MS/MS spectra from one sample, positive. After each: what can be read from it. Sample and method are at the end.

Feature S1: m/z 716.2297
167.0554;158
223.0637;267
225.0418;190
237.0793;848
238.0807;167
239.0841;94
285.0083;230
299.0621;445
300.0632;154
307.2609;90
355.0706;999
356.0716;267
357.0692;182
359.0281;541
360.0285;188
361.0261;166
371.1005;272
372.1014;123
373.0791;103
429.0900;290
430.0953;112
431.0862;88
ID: Reads as siloxane background ion. RT = 10.8 min

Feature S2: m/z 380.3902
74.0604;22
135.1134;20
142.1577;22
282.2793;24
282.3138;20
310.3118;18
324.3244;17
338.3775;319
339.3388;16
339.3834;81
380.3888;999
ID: Tentative composition C25H50NO+. RT = 10.9 min.
Annotated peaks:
- 74.0604: C3H8NO+
- 282.2793: C18H36NO+ (C7H14 lost)
- 282.3138: C19H40N+ (C6H10O lost)
- 310.3118: C20H40NO+ (C5H10 lost)
- 324.3244: C21H42NO+ (C4H8 lost)
- 338.3775: C23H48N+ (C2H2O lost)
- 380.3888: C25H50NO+ precursor

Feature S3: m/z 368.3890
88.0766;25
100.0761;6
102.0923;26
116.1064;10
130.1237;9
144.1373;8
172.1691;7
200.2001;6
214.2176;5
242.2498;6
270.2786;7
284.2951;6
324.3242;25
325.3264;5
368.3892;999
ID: [M+H]+ of C24H49NO; a weak lead is N-hexadecyloctanamide, CCCCCCCCCCCCCCCCNC(=O)CCCCCCC or something close to it. RT = 10.9 min.
Annotated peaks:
- 88.0766: C4H10NO+
- 100.0761: C5H10NO+
- 102.0923: C5H12NO+
- 116.1064: C6H14NO+
- 130.1237: C7H16NO+
- 144.1373: C8H18NO+
- 172.1691: C10H22NO+
- 200.2001: C12H26NO+
- 214.2176: C13H28NO+
- 270.2786: C17H36NO+ (C7H14 lost)
- 284.2951: C18H38NO+ (C6H12 lost)
- 324.3242: C21H42NO+ (C3H8 lost)
- 368.3892: C24H50NO+ precursor
Chance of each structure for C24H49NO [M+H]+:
- N-hexyloctadecanamide, CCCCCCCCCCCCCCCCCC(=O)NCCCCCC (15%)
- N-hexadecyloctanamide, CCCCCCCCCCCCCCCCNC(=O)CCCCCCC (5%)
- N-dodecyldodecanamide, CCCCCCCCCCCCNC(=O)CCCCCCCCCCC (4%)
- tetracosanamide, CCCCCCCCCCCCCCCCCCCCCCCC(N)=O (4%)
- amylamine-C19:0, CCCCCCCCCCCCCCCCCCC(=O)NCCCCC (4%)
- none of these (68%)

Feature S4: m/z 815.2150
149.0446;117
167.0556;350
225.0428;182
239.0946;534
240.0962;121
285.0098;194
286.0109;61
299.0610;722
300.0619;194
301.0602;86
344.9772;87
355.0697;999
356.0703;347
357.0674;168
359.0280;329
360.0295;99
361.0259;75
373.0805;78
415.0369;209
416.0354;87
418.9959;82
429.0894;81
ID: Reads as siloxane background ion. RT = 10.9 min

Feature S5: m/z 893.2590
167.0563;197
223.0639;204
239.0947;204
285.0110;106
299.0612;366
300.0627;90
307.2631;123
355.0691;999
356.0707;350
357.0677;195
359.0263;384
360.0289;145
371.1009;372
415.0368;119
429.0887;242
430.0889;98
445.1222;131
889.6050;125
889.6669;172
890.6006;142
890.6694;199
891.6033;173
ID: Reads as siloxane background ion. RT = 11.0 min

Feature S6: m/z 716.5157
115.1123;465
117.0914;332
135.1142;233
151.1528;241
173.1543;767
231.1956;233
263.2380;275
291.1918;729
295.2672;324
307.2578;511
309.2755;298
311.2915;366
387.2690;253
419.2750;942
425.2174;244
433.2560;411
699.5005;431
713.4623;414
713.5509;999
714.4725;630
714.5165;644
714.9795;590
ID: By mass alone: 173.1543 C10H21O2+, 117.0914 C6H13O2+, 115.1123 C7H15O+. No confident formula. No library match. RT = 11.0 min

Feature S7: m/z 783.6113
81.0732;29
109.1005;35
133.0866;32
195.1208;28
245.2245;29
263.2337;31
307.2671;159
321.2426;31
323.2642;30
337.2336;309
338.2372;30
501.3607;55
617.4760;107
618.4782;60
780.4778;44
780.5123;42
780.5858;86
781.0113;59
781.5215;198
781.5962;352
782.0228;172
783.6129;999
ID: By mass alone: 133.0866 C6H13O3+, 109.1005 C8H13+. No confident formula. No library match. RT = 11.3 min

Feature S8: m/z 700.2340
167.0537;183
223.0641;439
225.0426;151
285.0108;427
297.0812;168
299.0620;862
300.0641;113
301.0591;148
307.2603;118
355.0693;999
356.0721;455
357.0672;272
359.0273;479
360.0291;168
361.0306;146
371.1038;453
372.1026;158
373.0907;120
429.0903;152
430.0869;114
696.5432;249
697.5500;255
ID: Reads as siloxane background ion. RT = 11.3 min

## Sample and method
MS platform: maXis
Preparation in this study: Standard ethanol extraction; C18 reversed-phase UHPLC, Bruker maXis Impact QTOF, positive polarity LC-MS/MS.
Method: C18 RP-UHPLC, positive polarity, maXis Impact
Material: standard mix
Run type: standard
Dataset: GFOP - Food - Plate18 fermentedLQ
